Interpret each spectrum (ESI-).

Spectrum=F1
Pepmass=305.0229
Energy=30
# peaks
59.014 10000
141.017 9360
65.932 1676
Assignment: Likely salt cluster ion: C8H12O8Na3-. A better scan would help confirm this. (p = 0.95) The spectrum may be mixed. Eluted at 26.9 min.

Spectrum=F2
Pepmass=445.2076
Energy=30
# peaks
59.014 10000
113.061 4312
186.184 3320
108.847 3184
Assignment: Ion formula probably C21H33O10-. This ion alone may not settle the call. (p = 0.81) The spectrum may be mixed. Eluted at 26.9 min.
Assigned peaks: m/z 59.014 C2H3O2- | m/z 113.061 C6H9O2-

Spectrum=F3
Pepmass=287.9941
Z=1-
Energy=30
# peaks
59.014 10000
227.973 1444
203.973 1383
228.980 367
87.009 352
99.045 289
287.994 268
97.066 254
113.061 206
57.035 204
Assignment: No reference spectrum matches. Formula candidates: C8H8N3O5P2- 0.62; C6H11NO8PS- 0.37. Top candidate: [M-H]- of C8H9N3O5P2. If C8H8N3O5P2-: peaks explained: 227.973 C6H4N3O3P2-, 203.973 C4H4N3O3P2-, 59.014 C2H3O2-. Losses from the precursor: C2H4O2 to 227.973. Eluted at 26.9 min.

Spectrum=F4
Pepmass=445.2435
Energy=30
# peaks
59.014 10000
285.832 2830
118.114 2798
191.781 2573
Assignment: Ion formula probably C22H37O9-. A better scan would help confirm this. (p = 0.74). Eluted at 26.9 min.
Assigned peaks: m/z 59.014 C2H3O2-

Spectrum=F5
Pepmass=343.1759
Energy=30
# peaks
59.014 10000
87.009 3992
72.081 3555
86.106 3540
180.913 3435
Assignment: Ion formula probably C17H27O7-. (p = 0.85) The spectrum may be mixed. Eluted at 26.9 min.
Assigned peaks: m/z 59.014 C2H3O2- | m/z 87.009 C3H3O3-

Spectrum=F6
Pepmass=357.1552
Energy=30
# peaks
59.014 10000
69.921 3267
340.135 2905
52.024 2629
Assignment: Composition C17H25O8-; not identified further. A better scan would help confirm this. (p = 0.95) The spectrum may be mixed. Eluted at 26.9 min.
Assigned peaks: m/z 59.014 C2H3O2-

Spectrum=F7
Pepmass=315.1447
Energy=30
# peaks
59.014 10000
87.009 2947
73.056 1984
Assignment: Ion formula probably C15H23O7-. A better scan would help confirm this. (p = 0.71). Eluted at 26.9 min.
Assigned peaks: m/z 59.014 C2H3O2- | m/z 87.009 C3H3O3-

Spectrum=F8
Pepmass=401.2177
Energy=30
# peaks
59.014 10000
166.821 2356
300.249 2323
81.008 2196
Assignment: Ion formula probably C20H33O8-. (p = 0.89) The spectrum may be mixed. Eluted at 26.9 min.
Assigned peaks: m/z 59.014 C2H3O2-

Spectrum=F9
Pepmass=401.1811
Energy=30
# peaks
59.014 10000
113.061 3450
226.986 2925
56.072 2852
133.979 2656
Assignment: Ion formula probably C19H29O9-. (p = 0.85) The spectrum may be mixed. Eluted at 26.9 min.
Assigned peaks: m/z 59.014 C2H3O2- | m/z 113.061 C6H9O2-

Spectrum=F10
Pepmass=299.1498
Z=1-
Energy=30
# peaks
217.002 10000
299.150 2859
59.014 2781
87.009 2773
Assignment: Ion formula probably C15H23O6-. This ion alone may not settle the call. The spectrum may be mixed. Eluted at 26.9 min.

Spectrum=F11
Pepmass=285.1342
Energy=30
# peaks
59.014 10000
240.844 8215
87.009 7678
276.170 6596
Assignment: Ion formula probably C14H21O6-. (p = 0.89) The spectrum may be mixed. Eluted at 26.9 min.
Assigned peaks: m/z 59.014 C2H3O2- | m/z 87.009 C3H3O3-

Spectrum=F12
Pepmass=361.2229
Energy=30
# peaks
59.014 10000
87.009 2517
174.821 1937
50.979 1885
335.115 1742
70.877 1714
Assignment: Ion formula probably C18H33O7-. (p = 0.59) The spectrum may be mixed. Eluted at 26.9 min.
Assigned peaks: m/z 59.014 C2H3O2- | m/z 87.009 C3H3O3-

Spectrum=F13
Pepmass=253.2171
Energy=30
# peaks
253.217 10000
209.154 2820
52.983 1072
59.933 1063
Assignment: Ion C16H29O2-, likely [M-H]- of C16H30O2; structure open. (p = 0.75) The spectrum may be mixed. Eluted at 26.9 min.
Assigned peaks: m/z 209.154 C13H21O2- (loss of C3H8) | m/z 253.217 precursor

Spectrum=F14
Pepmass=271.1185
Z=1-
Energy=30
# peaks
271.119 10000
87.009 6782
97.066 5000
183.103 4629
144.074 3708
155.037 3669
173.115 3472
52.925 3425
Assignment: Composition C13H19O6-; not identified further. A better scan would help confirm this. (p = 0.96). Eluted at 26.9 min.
Assigned peaks: m/z 87.009 C3H3O3- | m/z 97.066 C6H9O- | m/z 183.103 C10H15O3- (loss of C3H4O3) | m/z 271.119 precursor

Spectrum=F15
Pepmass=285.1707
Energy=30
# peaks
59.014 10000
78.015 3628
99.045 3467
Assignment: Ion formula probably C15H25O5-. (p = 0.72) The spectrum may be mixed. Eluted at 26.9 min.
Assigned peaks: m/z 59.014 C2H3O2- | m/z 99.045 C5H7O2-

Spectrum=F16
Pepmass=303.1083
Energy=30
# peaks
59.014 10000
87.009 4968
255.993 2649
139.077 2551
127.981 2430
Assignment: Ion formula probably C13H19O8-. (p = 0.90) The spectrum may be mixed. Eluted at 26.9 min.
Assigned peaks: m/z 59.014 C2H3O2- | m/z 87.009 C3H3O3- | m/z 139.077 C8H11O2-

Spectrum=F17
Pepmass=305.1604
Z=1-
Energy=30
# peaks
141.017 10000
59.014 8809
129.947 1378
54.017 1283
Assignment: Ion formula probably C14H25O7-. This ion alone may not settle the call. Some main peaks are unassigned, so the spectrum may be mixed. The spectrum may be mixed. Eluted at 26.9 min.

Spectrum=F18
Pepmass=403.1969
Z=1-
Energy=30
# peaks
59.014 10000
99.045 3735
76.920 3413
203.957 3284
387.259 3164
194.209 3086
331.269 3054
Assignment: Composition C19H31O9-; not identified further. A better scan would help confirm this. Some main peaks are unassigned, so the spectrum may be mixed. The spectrum may be mixed. Eluted at 26.9 min.

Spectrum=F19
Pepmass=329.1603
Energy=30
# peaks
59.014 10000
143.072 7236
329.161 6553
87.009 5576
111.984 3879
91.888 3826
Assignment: Ion formula probably C16H25O7-. (p = 0.64). Eluted at 26.9 min.
Assigned peaks: m/z 59.014 C2H3O2- | m/z 87.009 C3H3O3- | m/z 143.072 C7H11O3- | m/z 329.161 precursor

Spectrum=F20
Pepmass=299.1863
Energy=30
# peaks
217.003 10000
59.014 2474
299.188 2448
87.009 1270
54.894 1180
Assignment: Ion formula probably C16H27O5-. This ion alone may not settle the call. Some main peaks are unassigned, so the spectrum may be mixed. The spectrum may be mixed. Eluted at 26.9 min.

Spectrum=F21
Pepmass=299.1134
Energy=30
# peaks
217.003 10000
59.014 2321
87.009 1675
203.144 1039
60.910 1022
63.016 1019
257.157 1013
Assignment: Ion formula probably C14H19O7-. This ion alone may not settle the call. Some main peaks are unassigned, so the spectrum may be mixed. The spectrum may be mixed. Eluted at 26.9 min.

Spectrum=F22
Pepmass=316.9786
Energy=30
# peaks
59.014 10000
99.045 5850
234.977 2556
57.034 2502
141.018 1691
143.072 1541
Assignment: Likely salt cluster ion: C2H11O9Na6-. (p = 0.93) The spectrum may be mixed. Eluted at 26.9 min.

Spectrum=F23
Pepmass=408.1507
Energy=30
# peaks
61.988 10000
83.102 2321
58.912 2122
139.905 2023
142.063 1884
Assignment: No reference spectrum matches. Formula candidates: C16H26NO11- 0.59. Eluted at 26.9 min.

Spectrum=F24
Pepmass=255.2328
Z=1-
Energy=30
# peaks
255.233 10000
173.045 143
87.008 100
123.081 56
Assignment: Composition C16H31O2-; not identified further. A better scan would help confirm this. Eluted at 26.9 min.

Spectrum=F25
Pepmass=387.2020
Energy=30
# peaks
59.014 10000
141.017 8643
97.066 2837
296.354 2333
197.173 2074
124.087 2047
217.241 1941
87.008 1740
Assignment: Ion formula probably C19H31O8-. A better scan would help confirm this. Some main peaks are unassigned, so the spectrum may be mixed. The spectrum may be mixed. Eluted at 26.9 min.

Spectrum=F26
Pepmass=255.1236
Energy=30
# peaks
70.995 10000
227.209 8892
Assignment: Ion formula probably C13H19O5-. A better scan would help confirm this. The spectrum may be mixed. Eluted at 26.9 min.

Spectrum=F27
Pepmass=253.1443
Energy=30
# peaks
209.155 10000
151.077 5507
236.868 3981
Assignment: Ion C14H21O4-, likely [M-H]- of C14H22O4; structure open. (p = 0.80) The spectrum may be mixed. Eluted at 26.9 min.
Structure candidates for C14H22O4 [M-H]-, most likely first: C=C1C(=O)OC(CCCCCCCC)C1C(=O)O (0.26) | 4-methyl-2-octyl-5-oxo-2H-furan-3-carboxylic acid, CCCCCCCCC1OC(=O)C(C)=C1C(=O)O (0.04) | not listed (0.70)
Assigned peaks: m/z 151.077 C9H11O2- | m/z 209.155 C13H21O2- (loss of CO2)

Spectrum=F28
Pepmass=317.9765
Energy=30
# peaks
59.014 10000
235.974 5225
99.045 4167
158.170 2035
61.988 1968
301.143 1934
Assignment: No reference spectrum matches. Formula: undetermined. The spectrum may be mixed. Eluted at 26.9 min.

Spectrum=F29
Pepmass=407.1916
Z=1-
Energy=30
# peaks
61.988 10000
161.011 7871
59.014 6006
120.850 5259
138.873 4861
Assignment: Ion formula probably C18H31O10-. A better scan would help confirm this. Some main peaks are unassigned, so the spectrum may be mixed. Eluted at 26.9 min.

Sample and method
Source: Caenorhabditis elegans
MS platform: Thermo Orbitrap ID-X Tribrid
Study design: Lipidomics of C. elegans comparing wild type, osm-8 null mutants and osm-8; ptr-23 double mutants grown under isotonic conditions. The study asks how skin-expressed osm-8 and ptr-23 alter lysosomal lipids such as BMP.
Sample: time: day 1 adult; material: whole worms (day 1 adults); genotype: osm-8(dr170) mutant; method: negative mode lipidomics, C18; medium: NGM plates with OP50, 51 mM NaCl
Title: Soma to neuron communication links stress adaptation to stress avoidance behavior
